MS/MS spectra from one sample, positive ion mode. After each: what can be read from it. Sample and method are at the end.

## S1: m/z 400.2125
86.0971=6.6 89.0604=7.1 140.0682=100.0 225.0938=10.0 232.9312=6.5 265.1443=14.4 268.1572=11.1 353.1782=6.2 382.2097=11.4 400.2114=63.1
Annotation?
Low-mass fragments fit 89.0604 C4H9O2+, 86.0971 C5H12N+. tR 3.1 min.

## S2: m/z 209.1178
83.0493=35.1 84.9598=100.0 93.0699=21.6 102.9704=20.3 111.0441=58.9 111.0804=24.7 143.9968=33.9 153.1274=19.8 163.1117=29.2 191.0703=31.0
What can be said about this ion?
Composition C12H17O3+; not identified further. Confidence 1.00. tR 3.0 min.
Assigned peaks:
- 83.0493 C5H7O+
- 93.0699 C7H9+
- 111.0441 C6H7O2+ (C6H10O lost)
- 111.0804 C7H11O+ (C5H6O2 lost)
- 153.1274 C10H17O+ (C2O2 lost)
- 163.1117 C11H15O+ (CH2O2 lost)

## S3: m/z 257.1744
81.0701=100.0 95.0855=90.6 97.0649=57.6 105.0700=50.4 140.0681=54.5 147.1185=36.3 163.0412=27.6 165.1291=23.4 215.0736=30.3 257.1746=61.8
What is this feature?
C14H25O4+; most likely C14H24O4 as [M+H]+. No structure assigned. Confidence 0.84. tR 3.1 min.
Assigned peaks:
- 81.0701 C6H9+
- 95.0855 C7H11+
- 97.0649 C6H9O+
- 105.0700 C8H9+
- 257.1746 precursor

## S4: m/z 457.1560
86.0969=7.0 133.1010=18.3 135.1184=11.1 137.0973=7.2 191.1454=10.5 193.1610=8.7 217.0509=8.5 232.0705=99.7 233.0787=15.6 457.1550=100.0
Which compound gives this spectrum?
Ion formula probably C21H26N2NaO8+. This ion alone may not settle the call. Confidence 0.61. tR 3.0 min.
Assigned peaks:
- 86.0969 C5H12N+
- 133.1010 C10H13+
- 217.0509 C12H9O4+
- 233.0787 C11H14NaO4+
- 457.1550 precursor

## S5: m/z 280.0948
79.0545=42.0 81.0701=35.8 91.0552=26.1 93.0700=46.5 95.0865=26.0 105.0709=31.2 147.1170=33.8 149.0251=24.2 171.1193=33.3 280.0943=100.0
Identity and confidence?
C15H15NNaO3+; most likely C15H15NO3 as [M+Na]+. No structure assigned. This ion alone may not settle the call. Confidence 0.72. tR 3.1 min.
Assigned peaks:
- 79.0545 C6H7+
- 81.0701 C6H9+
- 91.0552 C7H7+
- 93.0700 C7H9+
- 95.0865 C7H11+
- 105.0709 C8H9+
- 280.0943 precursor

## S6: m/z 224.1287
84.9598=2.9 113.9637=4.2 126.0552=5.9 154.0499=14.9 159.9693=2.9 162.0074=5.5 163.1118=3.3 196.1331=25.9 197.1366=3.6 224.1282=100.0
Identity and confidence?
Ion formula probably C12H18NO3+. Confidence 0.59. tR 3.0 min.
Assigned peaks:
- 126.0552 C6H8NO2+ (C6H10O lost)
- 154.0499 C7H8NO3+ (C5H10 lost)
- 163.1118 C11H15O+ (CH3NO2 lost)
- 196.1331 C11H18NO2+ (CO lost)
- 224.1282 precursor

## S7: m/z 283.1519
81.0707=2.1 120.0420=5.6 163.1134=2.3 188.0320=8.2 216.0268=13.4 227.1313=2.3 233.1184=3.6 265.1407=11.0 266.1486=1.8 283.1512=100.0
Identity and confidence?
Ion formula probably C13H24NaO5+. tR 3.0 min.

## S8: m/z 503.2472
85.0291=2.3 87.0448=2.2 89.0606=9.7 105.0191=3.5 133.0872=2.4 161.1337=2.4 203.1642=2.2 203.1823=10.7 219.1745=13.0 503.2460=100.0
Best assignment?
Low-mass fragments fit 105.0191 C3H5O4+, 89.0606 C4H9O2+, 87.0448 C4H7O2+, 85.0291 C4H5O2+. tR 3.1 min.

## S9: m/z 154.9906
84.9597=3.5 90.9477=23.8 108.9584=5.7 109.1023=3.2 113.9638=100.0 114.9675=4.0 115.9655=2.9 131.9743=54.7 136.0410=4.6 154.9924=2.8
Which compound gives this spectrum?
Likely inorganic or metal-containing ion. Confidence 0.80. tR 3.1 min.

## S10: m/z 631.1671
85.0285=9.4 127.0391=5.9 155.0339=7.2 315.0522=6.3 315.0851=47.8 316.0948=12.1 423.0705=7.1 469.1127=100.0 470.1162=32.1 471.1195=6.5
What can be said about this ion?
Ion formula probably C30H31O15+. Confidence 0.67. tR 3.2 min.
Assigned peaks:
- 85.0285 C4H5O2+
- 127.0391 C6H7O3+
- 155.0339 C7H7O4+
- 315.0851 C17H15O6+
- 316.0948 C17H16O6+•
- 423.0705 C22H15O9+
- 469.1127 C24H21O10+

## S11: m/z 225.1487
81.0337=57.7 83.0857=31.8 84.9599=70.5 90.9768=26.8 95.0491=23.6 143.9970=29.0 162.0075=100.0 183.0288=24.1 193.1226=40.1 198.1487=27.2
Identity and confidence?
C13H21O3+; most likely C13H20O3 as [M+H]+. No structure assigned. Some main peaks are unassigned, so the spectrum may be mixed. tR 3.1 min.

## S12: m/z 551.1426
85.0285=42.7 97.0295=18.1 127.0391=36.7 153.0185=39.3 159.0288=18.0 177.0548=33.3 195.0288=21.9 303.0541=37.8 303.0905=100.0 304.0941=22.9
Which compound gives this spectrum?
Low-mass fragments fit 97.0295 C5H5O2+, 85.0285 C4H5O2+. tR 3.1 min.

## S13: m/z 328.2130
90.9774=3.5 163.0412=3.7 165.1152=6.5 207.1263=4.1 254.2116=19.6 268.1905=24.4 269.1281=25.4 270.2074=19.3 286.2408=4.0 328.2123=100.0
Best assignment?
Ion formula probably C17H30NO5+. This scan alone may not settle the call. Confidence 0.89. tR 3.2 min.
Assigned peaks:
- 165.1152 C10H15NO+•
- 207.1263 C12H17NO2+•
- 254.2116 C15H28NO2+ (C2H2O3 lost)
- 268.1905 C15H26NO3+ (C2H4O2 lost)
- 270.2074 C15H28NO3+ (C2H2O2 lost)
- 328.2123 precursor

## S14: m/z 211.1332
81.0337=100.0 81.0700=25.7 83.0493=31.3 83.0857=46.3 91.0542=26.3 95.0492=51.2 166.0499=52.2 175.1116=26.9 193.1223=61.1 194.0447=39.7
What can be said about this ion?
[M+H]+ of C12H18O3; best candidate, uncertain: 2-furan-octanoic acid, O=C(O)CCCCCCCc1ccco1. Confidence 0.52. tR 3.1 min.
Ranked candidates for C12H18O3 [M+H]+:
- 2-furan-octanoic acid, O=C(O)CCCCCCCc1ccco1 0.52
- none of these 0.48
Assigned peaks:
- 81.0337 C5H5O+
- 81.0700 C6H9+
- 83.0493 C5H7O+
- 83.0857 C6H11+
- 91.0542 C7H7+
- 95.0492 C6H7O+
- 175.1116 C12H15O+ (2 H2O lost)
- 193.1223 C12H17O2+ (H2O lost)

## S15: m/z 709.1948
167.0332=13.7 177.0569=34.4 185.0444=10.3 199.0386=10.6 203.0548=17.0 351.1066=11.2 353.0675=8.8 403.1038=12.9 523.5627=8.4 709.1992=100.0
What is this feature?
Ion formula probably C30H38NaO18+. Confidence 0.61. tR 3.2 min.
Ranked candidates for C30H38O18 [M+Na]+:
- COc1cc(C=CC(=O)OCC2OC(COC(C)=O)(OC3OC(COC(C)=O)C(OC(C)=O)C(O)C3OC(C)=O)C(O)C2O)ccc1O 0.46
- none of these 0.54
Assigned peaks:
- 167.0332 C8H7O4+
- 185.0444 C8H9O5+
- 199.0386 C12H7O3+
- 203.0548 C8H11O6+
- 709.1992 precursor

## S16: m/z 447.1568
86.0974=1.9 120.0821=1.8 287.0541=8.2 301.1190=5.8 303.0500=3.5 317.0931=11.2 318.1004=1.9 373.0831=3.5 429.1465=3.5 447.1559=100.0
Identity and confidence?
C20H28N2NaO6S+; most likely C20H28N2O6S as [M+Na]+. No structure assigned. This scan alone may not settle the call. Confidence 0.71. tR 3.0 min.
Assigned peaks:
- 86.0974 C5H12N+
- 287.0541 C13H12NaO6+
- 317.0931 C14H18N2NaO3S+
- 373.0831 C16H18N2NaO5S+ (C4H10O lost)
- 429.1465 C20H26N2NaO5S+ (H2O lost)
- 447.1559 precursor

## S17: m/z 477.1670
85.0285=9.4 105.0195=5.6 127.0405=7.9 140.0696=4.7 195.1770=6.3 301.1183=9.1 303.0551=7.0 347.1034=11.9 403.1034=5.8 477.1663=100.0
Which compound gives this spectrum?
Low-mass fragments fit 85.0285 C4H5O2+. tR 3.1 min.

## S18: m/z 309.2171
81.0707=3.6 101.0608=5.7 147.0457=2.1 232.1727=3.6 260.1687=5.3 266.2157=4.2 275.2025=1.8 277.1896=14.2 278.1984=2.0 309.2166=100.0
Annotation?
Ion formula probably C17H29N2O3+. This scan alone may not settle the call. Confidence 0.71. tR 3.1 min.
Assigned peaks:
- 81.0707 C6H9+
- 101.0608 C5H9O2+
- 277.1896 C16H25N2O2+ (CH4O lost)
- 278.1984 C16H26N2O2+•
- 309.2166 precursor

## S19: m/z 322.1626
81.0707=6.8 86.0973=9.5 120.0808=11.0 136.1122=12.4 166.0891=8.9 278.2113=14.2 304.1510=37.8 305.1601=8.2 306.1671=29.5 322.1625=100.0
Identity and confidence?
Ion formula probably C15H25NNaO5+. Confidence 0.58. tR 3.2 min.
Assigned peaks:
- 81.0707 C6H9+
- 86.0973 C5H12N+
- 120.0808 C8H10N+
- 136.1122 C9H14N+
- 304.1510 C15H23NNaO4+ (H2O lost)
- 305.1601 C15H24NNaO4+•
- 322.1625 precursor

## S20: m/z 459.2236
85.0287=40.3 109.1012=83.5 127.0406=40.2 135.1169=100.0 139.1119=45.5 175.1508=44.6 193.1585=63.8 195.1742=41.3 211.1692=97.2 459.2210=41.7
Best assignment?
Tentatively CC1=CC(=O)CC(C)(C)C1CCC(C)OC1OC(COC(=O)CC(=O)O)C(O)C(O)C1O or a related isomer (C22H34O10, [M+H]+). Class: Fatty Acyls. Confidence 0.65. tR 3.0 min.
Ranked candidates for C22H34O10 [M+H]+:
- CC1=CC(=O)CC(C)(C)C1CCC(C)OC1OC(COC(=O)CC(=O)O)C(O)C(O)C1O 0.65
- none of these 0.35
Assigned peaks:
- 85.0287 C4H5O2+
- 109.1012 C8H13+
- 135.1169 C10H15+
- 139.1119 C9H15O+
- 193.1585 C13H21O+
- 195.1742 C13H23O+
- 211.1692 C13H23O2+
- 459.2210 precursor

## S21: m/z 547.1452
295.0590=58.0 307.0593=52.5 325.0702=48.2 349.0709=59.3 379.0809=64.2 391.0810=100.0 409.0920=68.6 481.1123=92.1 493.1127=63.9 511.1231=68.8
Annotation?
Composition C26H27O13+; not identified further. Class: Flavonoids. Confidence 1.00. tR 3.0 min.
Assigned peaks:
- 295.0590 C17H11O5+
- 307.0593 C18H11O5+
- 325.0702 C18H13O6+
- 349.0709 C20H13O6+
- 379.0809 C21H15O7+
- 409.0920 C22H17O8+
- 481.1123 C25H21O10+ (CH6O3 lost)
- 493.1127 C26H21O10+ (3 H2O lost)
- 511.1231 C26H23O11+ (2 H2O lost)

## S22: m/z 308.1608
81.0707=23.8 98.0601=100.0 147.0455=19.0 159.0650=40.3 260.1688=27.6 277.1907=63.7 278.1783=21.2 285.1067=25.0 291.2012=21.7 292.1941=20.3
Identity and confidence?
Low-mass fragments fit 81.0707 C6H9+. tR 3.1 min.

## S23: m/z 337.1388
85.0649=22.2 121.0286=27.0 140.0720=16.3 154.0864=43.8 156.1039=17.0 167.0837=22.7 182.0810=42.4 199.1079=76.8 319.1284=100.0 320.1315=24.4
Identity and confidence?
Neutral losses: H2O to 319.1284. tR 3.1 min.

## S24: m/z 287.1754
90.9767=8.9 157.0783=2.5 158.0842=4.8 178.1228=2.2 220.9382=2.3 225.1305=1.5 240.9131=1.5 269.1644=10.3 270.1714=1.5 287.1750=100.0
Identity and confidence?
C17H23N2O2+; most likely C17H22N2O2 as [M+H]+. No structure assigned. tR 3.1 min.

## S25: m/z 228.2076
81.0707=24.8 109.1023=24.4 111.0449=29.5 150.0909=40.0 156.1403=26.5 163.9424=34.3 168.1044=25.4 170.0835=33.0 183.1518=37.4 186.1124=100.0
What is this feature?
Ion formula probably C12H26N3O+. This scan alone may not settle the call. tR 3.0 min.

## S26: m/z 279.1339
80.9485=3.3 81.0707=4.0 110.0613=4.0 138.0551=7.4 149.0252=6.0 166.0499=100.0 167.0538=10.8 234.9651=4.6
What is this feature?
Ion formula probably C14H19N2O4+. This spectrum alone may not be enough to confirm it. Confidence 0.72. tR 3.2 min.
Ranked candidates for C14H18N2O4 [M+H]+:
- prolyltyrosine, O=C(O)C(Cc1ccc(O)cc1)NC(=O)C1CCCN1 0.31
- none of these 0.69
Assigned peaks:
- 138.0551 C7H8NO2+
- 166.0499 C8H8NO3+

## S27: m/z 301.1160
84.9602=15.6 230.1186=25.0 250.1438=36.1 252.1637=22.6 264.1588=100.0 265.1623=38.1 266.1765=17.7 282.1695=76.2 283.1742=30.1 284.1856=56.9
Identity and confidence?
Unknown. tR 3.2 min.

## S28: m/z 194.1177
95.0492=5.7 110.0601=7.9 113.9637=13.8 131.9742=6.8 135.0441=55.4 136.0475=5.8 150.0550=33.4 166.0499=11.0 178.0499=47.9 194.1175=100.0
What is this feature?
C11H16NO2+; most likely C11H15NO2 as [M+H]+. No structure assigned. Confidence 0.73. tR 3.1 min.
Assigned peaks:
- 95.0492 C6H7O+ (C5H9NO lost)
- 110.0601 C6H8NO+ (C5H8O lost)
- 135.0441 C8H7O2+ (C3H9N lost)
- 150.0550 C8H8NO2+ (C3H8 lost)
- 194.1175 precursor

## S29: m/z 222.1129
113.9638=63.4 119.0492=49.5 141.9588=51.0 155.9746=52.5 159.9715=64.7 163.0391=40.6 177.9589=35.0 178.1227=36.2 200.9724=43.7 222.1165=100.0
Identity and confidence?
Neutral losses: CO2 to 178.1227, C3H9N to 163.0391. tR 3.1 min.

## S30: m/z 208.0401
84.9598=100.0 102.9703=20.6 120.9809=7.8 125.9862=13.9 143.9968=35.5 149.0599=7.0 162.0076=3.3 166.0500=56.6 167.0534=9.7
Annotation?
Reads as calcium adduct ion (CaC7H10N3O2+). This scan alone may not settle the call. Confidence 0.76. tR 3.2 min.

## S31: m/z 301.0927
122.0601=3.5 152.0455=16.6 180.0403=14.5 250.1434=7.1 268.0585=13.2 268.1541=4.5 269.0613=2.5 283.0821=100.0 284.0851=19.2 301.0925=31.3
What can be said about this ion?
Ion formula probably C14H13N4O4+. Confidence 0.67. tR 3.0 min.
Assigned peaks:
- 152.0455 C6H6N3O2+
- 180.0403 C7H6N3O3+
- 268.0585 C13H8N4O3+•
- 283.0821 C14H11N4O3+ (H2O lost)
- 301.0925 precursor

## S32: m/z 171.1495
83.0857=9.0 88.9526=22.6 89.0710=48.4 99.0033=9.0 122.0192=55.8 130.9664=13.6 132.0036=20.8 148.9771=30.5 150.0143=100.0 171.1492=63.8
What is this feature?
Ion formula probably C9H19N2O+. This spectrum alone may not be enough to confirm it. Some main peaks are unassigned, so the spectrum may be mixed. tR 3.1 min.

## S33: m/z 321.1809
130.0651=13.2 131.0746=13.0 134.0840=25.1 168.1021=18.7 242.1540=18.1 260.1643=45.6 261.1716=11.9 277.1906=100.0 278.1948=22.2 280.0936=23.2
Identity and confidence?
Neutral losses: CO2 to 277.1906. Low-mass fragments fit 130.0651 C9H8N+. Formula candidates: C17H25N2O4+, score 0.22. tR 3.1 min.

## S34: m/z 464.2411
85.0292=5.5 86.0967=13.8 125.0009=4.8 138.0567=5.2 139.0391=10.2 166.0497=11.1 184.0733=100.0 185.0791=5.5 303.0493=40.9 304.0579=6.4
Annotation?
Low-mass fragments fit 86.0967 C5H12N+, 85.0292 C4H5O2+. tR 3.2 min.

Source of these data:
Organism or sample type: Zea mays with Bacillus subtilis
Mass spectrometer: Q-Exactive
Preparation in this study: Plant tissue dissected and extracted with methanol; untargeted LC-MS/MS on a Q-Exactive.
This injection: material: corn plant tissue; extract: methanol; treatment: Bacillus subtilis inoculation
Data set: Corn-Bacillus Interaction V
